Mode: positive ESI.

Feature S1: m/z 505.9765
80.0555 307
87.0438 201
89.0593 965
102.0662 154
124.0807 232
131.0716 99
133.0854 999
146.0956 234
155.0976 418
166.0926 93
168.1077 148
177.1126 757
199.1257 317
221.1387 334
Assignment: By mass alone: 146.0956 C10H12N+, 133.0854 C6H13O3+, 89.0593 C4H9O2+, 87.0438 C4H7O2+. Commonly read as 133.0854 (polyethylene glycol unit), 89.0593 (polyethylene glycol unit), though other structures fit. RT 229 s.

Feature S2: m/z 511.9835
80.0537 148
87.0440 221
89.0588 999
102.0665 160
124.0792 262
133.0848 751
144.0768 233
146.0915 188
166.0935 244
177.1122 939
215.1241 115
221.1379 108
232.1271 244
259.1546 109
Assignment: By mass alone: 146.0915 C5H12N3O2+, 89.0588 C4H9O2+, 87.0440 C4H7O2+. Commonly read as 89.0588 (polyethylene glycol unit), though other structures fit. RT 229 s.

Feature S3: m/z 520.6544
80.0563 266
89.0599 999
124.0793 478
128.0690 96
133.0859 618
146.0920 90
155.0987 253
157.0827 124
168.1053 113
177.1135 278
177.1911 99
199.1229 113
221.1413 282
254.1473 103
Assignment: By mass alone: 133.0859 C6H13O3+, 89.0599 C4H9O2+. Commonly read as 133.0859 (polyethylene glycol unit), 89.0599 (polyethylene glycol unit), though other structures fit. RT 231 s.

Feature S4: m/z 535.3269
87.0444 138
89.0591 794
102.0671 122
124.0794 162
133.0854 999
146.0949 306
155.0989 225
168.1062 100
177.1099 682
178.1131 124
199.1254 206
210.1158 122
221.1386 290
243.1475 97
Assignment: Best ion formula, uncertain: C30H47O8+. A better scan would help confirm this. RT 231 s.
Peaks: 87.0444 C4H7O2+

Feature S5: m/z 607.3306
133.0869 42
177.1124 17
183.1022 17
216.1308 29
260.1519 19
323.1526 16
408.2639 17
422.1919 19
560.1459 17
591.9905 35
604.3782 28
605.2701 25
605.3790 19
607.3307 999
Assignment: Best ion formula, uncertain: C29H51O13+. A better scan would help confirm this. RT 232 s.

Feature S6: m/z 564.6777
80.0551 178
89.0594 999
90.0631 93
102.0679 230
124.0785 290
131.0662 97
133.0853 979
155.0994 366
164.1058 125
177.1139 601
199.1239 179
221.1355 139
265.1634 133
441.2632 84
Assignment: By mass alone: 133.0853 C6H13O3+, 89.0594 C4H9O2+. Commonly read as 133.0853 (polyethylene glycol unit), 89.0594 (polyethylene glycol unit), though other structures fit. RT 233 s.

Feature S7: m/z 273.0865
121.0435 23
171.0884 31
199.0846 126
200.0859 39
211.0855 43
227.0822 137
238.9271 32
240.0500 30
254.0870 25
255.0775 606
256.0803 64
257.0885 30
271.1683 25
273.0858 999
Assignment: Best ion formula, uncertain: C14H13N2O4+. RT 234 s.

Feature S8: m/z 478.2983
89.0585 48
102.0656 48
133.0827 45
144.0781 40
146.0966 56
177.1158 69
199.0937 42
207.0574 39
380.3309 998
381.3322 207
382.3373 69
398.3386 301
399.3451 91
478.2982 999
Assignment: Best ion formula, uncertain: C27H44NO4S+. RT 237 s.
Peaks: 478.2982 precursor | 398.3386 C27H44NO+ (SO3 lost) | 380.3309 C27H42N+ (H2O4S lost) | 146.0966 C10H12N+

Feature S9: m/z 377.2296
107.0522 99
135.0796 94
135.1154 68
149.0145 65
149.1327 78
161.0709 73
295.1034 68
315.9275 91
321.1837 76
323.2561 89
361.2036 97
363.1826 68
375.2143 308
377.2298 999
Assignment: Best ion formula, uncertain: C20H34NaO5+. RT 240 s.

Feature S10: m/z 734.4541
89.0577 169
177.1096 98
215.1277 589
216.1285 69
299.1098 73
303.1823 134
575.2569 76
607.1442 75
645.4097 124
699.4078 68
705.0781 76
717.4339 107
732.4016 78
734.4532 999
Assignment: Best ion formula, uncertain: C33H68NO16+. A better scan would help confirm this. RT 240 s.

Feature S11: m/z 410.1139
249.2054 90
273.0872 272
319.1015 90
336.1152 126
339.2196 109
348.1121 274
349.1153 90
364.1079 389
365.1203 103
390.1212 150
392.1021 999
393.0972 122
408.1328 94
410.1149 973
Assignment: Mass differences fit H2O to 392.1021, CH2O2 to 364.1079. Candidate ion formulas, none certain: C19H21N3NaO4S+, score 0.13. RT 240 s.

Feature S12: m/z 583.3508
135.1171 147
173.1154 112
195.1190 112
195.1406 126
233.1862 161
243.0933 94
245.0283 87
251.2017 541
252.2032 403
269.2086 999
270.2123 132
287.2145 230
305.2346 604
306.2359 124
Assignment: By mass alone: 135.1171 C10H15+. RT 249 s.

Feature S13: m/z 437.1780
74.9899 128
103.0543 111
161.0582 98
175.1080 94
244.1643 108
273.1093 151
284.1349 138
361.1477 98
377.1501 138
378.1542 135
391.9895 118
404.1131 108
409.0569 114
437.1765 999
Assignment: Best ion formula, uncertain: C20H30NaO9+. A better scan would help confirm this. RT 251 s.

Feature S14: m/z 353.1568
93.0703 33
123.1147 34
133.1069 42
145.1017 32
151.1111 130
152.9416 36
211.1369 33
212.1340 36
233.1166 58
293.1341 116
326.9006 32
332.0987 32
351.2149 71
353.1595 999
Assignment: Mass differences fit C2H4O2 to 293.1341. By mass alone: 93.0703 C7H9+. RT 253 s.

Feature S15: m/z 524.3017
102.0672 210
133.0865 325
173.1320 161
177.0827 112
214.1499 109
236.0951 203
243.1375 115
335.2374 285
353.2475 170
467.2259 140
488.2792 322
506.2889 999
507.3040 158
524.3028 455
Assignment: Mass differences fit H2O to 506.2889, 2 H2O to 488.2792. By mass alone: 173.1320 C13H17+. RT 253 s.

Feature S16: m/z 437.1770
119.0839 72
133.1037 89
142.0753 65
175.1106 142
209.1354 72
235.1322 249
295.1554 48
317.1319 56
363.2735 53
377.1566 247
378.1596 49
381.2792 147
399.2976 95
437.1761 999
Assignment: Best ion formula, uncertain: C20H30NaO9+. RT 254 s.

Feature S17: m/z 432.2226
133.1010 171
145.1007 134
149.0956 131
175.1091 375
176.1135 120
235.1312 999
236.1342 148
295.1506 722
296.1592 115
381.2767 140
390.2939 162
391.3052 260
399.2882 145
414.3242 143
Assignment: Best ion formula, uncertain: C20H34NO9+. Much of the strong signal is not assigned to this ion. RT 254 s.

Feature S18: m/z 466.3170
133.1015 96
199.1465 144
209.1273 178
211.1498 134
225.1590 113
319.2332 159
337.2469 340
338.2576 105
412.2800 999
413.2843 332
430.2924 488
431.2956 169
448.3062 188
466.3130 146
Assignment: The ion is C26H44NO6+. Class: Steroids and steroid derivatives. A better scan would help confirm this. RT 255 s.
Peaks: 466.3130 precursor | 448.3062 C26H42NO5+ (H2O lost) | 430.2924 C26H40NO4+ (2 H2O lost) | 412.2800 C23H40O6+• | 338.2576 C24H34O+• | 199.1465 C15H19+ | 133.1015 C10H13+

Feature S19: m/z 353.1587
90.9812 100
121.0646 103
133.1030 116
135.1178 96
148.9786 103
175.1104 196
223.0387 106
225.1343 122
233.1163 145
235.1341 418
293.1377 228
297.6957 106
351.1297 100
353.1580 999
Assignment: Mass differences fit C2H4O2 to 293.1377. By mass alone: 121.0646 C8H9O+. RT 255 s.

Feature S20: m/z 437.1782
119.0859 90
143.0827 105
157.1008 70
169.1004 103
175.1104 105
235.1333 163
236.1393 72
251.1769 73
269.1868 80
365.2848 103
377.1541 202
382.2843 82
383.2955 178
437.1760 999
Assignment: Best ion formula, uncertain: C20H30NaO9+. RT 256 s.

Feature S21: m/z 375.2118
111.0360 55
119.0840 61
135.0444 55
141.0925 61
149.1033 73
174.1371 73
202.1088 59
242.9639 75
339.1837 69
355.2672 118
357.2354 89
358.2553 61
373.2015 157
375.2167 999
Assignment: No confident match or formula. RT 257 s.

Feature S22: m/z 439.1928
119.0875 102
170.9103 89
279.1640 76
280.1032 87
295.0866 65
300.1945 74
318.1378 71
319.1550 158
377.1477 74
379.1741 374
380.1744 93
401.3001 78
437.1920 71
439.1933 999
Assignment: Best ion formula, uncertain: C20H32NaO9+. A better scan would help confirm this. RT 257 s.

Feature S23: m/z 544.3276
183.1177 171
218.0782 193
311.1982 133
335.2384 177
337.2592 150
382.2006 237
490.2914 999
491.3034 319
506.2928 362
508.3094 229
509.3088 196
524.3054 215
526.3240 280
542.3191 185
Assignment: Unassigned. RT 258 s.

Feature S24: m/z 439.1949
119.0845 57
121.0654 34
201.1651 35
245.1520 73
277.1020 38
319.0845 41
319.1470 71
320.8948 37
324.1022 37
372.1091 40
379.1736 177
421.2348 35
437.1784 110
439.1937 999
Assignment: Best ion formula, uncertain: C20H32NaO9+. A better scan would help confirm this. RT 259 s.

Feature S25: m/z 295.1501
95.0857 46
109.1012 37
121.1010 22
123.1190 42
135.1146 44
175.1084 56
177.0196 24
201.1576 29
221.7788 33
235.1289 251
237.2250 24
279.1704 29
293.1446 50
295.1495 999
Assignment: Best ion formula, uncertain: C14H24NaO5+. A better scan would help confirm this. RT 260 s.
Peaks: 295.1495 precursor | 235.1289 C12H20NaO3+ (C2H4O2 lost) | 175.1084 C10H16NaO+ | 121.1010 C9H13+ | 109.1012 C8H13+ | 95.0857 C7H11+

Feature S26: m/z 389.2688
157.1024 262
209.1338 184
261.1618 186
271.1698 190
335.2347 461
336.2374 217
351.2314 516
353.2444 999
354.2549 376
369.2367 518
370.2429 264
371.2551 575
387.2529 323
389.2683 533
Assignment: The ion is C24H37O4+. A better scan would help confirm this. RT 262 s.

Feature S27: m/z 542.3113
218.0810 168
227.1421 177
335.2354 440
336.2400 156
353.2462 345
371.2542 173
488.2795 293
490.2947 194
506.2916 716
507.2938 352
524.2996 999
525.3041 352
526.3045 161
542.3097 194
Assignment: Ion C31H44NO7+, likely [M+H]+ of C31H43NO7; structure open. Class: Steroids and steroid derivatives. RT 263 s.
Peaks: 542.3097 precursor | 524.2996 C31H42NO6+ (H2O lost) | 488.2795 C31H38NO4+ (3 H2O lost) | 353.2462 C24H33O2+ | 335.2354 C24H31O+ | 227.1421 C16H19O+ | 218.0810 C12H12NO3+

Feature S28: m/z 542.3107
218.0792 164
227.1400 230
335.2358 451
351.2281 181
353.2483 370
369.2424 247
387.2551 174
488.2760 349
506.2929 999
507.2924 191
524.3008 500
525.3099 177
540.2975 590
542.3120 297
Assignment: Mass differences fit H2O to 524.3008. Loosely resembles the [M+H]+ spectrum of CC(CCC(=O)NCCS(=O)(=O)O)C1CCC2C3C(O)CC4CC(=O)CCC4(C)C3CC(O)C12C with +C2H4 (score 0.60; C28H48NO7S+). RT 264 s.

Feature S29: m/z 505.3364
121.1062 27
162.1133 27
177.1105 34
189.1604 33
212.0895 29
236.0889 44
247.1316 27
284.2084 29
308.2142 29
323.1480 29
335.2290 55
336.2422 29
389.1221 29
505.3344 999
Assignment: Best ion formula, uncertain: C26H49O9+. A better scan would help confirm this. RT 264 s.

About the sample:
Sample origin: Homo sapiens
Instrument: maXis
Study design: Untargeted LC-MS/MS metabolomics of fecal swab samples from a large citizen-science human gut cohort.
Clinical group: unhealthy (not otherwise specified)
Extract: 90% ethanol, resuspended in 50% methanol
Material: feces
Project: AmericanGut3K dataset
Keywords: Fecal
